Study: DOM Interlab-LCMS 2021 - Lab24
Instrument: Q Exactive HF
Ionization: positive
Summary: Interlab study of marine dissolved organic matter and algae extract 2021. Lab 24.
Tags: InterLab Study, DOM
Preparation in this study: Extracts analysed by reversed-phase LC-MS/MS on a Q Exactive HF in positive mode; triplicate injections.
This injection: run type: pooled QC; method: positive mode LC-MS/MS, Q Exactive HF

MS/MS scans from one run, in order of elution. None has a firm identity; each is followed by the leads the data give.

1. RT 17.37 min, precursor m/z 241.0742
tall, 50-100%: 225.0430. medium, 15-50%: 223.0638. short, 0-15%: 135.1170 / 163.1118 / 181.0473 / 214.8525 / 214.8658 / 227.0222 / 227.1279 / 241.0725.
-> Likely siloxane background ion. Confidence 0.95.

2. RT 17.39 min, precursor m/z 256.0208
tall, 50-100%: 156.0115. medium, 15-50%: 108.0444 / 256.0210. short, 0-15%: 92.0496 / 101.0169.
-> Tentatively Sulfathiazole, Nc1ccc(S(=O)(=O)Nc2nccs2)cc1 (C9H9N3O2S2, [M+H]+). Class: Benzene and substituted derivatives. Confidence 0.68.
Peak formulas, by exact mass: 92.0496 C6H6N+ | 108.0444 C6H6NO+ | 156.0115 C6H6NO2S+ | 256.0210 precursor
Chance of each structure for C9H9N3O2S2 [M+H]+: Sulfathiazole, Nc1ccc(S(=O)(=O)Nc2nccs2)cc1 0.68 | not listed 0.32

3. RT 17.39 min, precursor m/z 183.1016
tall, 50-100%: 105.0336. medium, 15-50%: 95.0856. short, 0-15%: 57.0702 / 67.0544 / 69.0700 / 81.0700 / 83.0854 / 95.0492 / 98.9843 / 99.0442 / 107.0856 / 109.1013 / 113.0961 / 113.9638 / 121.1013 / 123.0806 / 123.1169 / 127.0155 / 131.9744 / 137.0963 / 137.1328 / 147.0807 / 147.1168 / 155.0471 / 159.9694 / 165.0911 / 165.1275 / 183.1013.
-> Likely formula C10H14O3 ([M+H]+, ion C10H15O3+). Confidence 0.82.
Peak formulas, by exact mass: 81.0700 C6H9+ | 95.0856 C7H11+ (loss of C3H4O3) | 105.0336 C7H5O+ (loss of C3H10O2) | 109.1013 C8H13+ (loss of C2H2O3) | 121.1013 C9H13+ (loss of CH2O3) | 123.0806 C8H11O+ (loss of C2H4O2) | 137.0963 C9H13O+ (loss of CH2O2) | 147.0807 C10H11O+ (loss of 2 H2O) | 165.0911 C10H13O2+ (loss of H2O) | 183.1013 precursor

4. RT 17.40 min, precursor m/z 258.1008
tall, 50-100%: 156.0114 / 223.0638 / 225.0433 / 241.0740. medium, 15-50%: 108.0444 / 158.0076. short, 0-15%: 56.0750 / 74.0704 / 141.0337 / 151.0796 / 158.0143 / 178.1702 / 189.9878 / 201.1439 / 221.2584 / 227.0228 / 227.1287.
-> Likely siloxane background ion. Confidence 0.95.

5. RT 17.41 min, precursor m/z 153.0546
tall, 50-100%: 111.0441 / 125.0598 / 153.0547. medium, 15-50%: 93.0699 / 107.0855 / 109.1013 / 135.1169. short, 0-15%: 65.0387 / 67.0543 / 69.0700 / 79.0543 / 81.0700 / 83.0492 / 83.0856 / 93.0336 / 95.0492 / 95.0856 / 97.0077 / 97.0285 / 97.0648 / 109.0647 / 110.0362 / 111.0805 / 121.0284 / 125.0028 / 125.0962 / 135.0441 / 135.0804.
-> Likely formula C8H8O3 ([M+H]+, ion C8H9O3+). Confidence 0.75.
Peak formulas, by exact mass: 65.0387 C5H5+ (loss of C3H4O3) | 69.0700 C5H9+ (loss of C3O3) | 79.0543 C6H7+ (loss of C2H2O3) | 81.0700 C6H9+ (loss of C2O3) | 83.0492 C5H7O+ (loss of C3H2O2) | 93.0336 C6H5O+ (loss of C2H4O2) | 95.0492 C6H7O+ (loss of C2H2O2) | 97.0285 C5H5O2+ (loss of C3H4O) | 97.0648 C6H9O+ (loss of C2O2) | 109.0647 C7H9O+ (loss of CO2) | 111.0441 C6H7O2+ (loss of C2H2O) | 121.0284 C7H5O2+ (loss of CH4O) | 125.0598 C7H9O2+ (loss of CO) | 153.0547 precursor

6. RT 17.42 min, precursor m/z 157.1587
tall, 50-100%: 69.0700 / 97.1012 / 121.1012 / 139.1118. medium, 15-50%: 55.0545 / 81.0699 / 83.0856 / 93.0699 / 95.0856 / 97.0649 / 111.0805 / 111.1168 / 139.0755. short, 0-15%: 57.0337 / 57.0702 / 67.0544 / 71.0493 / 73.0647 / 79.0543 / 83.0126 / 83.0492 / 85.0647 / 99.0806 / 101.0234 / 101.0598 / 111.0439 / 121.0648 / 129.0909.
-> Likely formula C10H20O ([M+H]+, ion C10H21O+).

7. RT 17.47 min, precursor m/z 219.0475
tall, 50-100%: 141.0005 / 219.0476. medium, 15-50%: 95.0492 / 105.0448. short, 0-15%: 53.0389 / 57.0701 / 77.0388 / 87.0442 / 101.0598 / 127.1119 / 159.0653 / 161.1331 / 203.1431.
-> Likely Diphenylsulfone, O=S(=O)(c1ccccc1)c1ccccc1 (C12H10O2S, [M+H]+). Class: Benzene and substituted derivatives. Confidence 0.89.
Peak formulas, by exact mass: 53.0389 C4H5+ | 77.0388 C6H5+ phenyl | 95.0492 C6H7O+ | 141.0005 C6H5O2S+ (piece *S(=O)(=O)c1ccccc1) | 219.0476 precursor
Chance of each structure for C12H10O2S [M+H]+: Diphenylsulfone, O=S(=O)(c1ccccc1)c1ccccc1 0.89 | not listed 0.11

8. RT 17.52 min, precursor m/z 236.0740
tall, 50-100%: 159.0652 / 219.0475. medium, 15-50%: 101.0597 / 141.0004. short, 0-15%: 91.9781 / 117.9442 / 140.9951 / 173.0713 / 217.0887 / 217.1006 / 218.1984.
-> Composition C12H14NO2S+; not identified further. Another ion of the same compound would help confirm this. Confidence 0.95.
Peak formulas, by exact mass: 101.0597 C5H9O2+ | 141.0004 C6H5O2S+ (loss of C6H9N) | 219.0475 C12H11O2S+ (loss of NH3)

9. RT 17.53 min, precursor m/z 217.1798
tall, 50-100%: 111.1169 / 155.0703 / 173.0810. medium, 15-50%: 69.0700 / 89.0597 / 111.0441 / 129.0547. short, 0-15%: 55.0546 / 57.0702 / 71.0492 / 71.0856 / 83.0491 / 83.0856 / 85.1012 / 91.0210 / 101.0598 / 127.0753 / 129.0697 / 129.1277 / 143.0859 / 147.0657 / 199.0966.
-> Likely formula C12H24O3 ([M+H]+, ion C12H25O3+).

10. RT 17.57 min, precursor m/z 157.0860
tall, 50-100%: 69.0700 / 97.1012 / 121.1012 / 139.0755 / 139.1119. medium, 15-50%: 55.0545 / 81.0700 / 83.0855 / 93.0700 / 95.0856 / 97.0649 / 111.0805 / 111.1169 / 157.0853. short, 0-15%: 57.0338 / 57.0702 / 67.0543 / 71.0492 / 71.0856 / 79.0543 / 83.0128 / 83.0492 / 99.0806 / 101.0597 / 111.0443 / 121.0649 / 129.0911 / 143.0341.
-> Likely formula C8H12O3 ([M+H]+, ion C8H13O3+). Confidence 0.76.
Peak formulas, by exact mass: 55.0545 C4H7+ | 57.0338 C3H5O+ | 57.0702 C4H9+ | 67.0543 C5H7+ (loss of C3H6O3) | 69.0700 C5H9+ (loss of C3H4O3) | 71.0492 C4H7O+ (loss of C4H6O2) | 71.0856 C5H11+ (loss of C3H2O3) | 79.0543 C6H7+ (loss of C2H6O3) | 81.0700 C6H9+ (loss of C2H4O3) | 83.0128 C4H3O2+ (loss of C4H10O) | 83.0492 C5H7O+ (loss of C3H6O2) | 83.0855 C6H11+ (loss of C2H2O3) | 93.0700 C7H9+ (loss of CH2O2 + H2O) | 95.0856 C7H11+ (loss of CH2O3) | 97.0649 C6H9O+ (loss of C2H4O2) | 99.0806 C6H11O+ (loss of C2H2O2) | 101.0597 C5H9O2+ (loss of C3H4O) | 111.0443 C6H7O2+ (loss of C2H6O) | 111.0805 C7H11O+ (loss of CH2O2) | 121.0649 C8H9O+ (loss of 2 H2O) | 129.0911 C7H13O2+ (loss of CO) | 139.0755 C8H11O2+ (loss of H2O) | 157.0853 precursor

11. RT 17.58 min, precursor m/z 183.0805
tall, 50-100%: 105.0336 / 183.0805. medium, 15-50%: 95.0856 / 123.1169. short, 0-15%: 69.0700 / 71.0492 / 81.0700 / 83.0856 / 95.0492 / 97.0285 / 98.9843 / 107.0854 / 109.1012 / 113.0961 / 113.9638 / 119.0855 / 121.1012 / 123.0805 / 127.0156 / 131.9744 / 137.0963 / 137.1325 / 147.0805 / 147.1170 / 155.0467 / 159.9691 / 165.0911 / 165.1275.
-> [M+H]+ of C13H10O; a weak lead is Benzophenone, O=C(c1ccccc1)c1ccccc1 or something close to it. Confidence 0.50.
Peak formulas, by exact mass: 105.0336 C7H5O+ (loss of C6H6) | 183.0805 precursor
Chance of each structure for C13H10O [M+H]+: Benzophenone, O=C(c1ccccc1)c1ccccc1 0.43 | not listed 0.57

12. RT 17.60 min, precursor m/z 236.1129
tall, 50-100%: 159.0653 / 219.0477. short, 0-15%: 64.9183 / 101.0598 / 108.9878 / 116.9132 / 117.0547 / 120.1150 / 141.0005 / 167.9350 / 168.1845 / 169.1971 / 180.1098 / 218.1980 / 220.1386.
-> Tentatively triacetin, CC(=O)OCC(COC(C)=O)OC(C)=O (C9H14O6, [M+NH4]+). Confidence 0.62.
Peak formulas, by exact mass: 101.0598 C5H9O2+ | 159.0653 C7H11O4+ (loss of C2H7NO2)
Chance of each structure for C9H14O6 [M+NH4]+: triacetin, CC(=O)OCC(COC(C)=O)OC(C)=O 0.62 | 1,1-diacetyloxypropan-2-yl acetate, CC(=O)OC(C)C(OC(C)=O)OC(C)=O 0.14 | not listed 0.24

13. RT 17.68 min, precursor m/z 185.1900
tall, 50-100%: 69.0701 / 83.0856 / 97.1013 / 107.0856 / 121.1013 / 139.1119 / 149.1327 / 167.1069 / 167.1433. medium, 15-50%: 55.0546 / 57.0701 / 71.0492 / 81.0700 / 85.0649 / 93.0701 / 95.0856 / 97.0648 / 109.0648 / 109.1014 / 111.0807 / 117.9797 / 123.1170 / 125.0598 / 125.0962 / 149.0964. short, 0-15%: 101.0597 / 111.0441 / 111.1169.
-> Likely formula C12H24O ([M+H]+, ion C12H25O+).

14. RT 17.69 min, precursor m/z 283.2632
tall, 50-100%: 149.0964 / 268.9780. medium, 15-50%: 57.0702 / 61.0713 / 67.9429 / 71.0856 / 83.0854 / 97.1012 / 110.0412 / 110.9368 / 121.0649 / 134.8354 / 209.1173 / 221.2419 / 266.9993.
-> Ion formula probably C18H35O2+.

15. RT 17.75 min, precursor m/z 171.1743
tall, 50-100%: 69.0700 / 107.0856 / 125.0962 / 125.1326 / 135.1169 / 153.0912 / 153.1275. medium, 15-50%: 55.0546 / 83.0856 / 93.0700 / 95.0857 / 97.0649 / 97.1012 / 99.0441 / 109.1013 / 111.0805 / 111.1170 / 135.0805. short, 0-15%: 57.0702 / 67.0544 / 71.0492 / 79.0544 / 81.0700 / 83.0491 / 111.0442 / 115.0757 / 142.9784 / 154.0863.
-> Likely formula C11H22O ([M+H]+, ion C11H23O+).
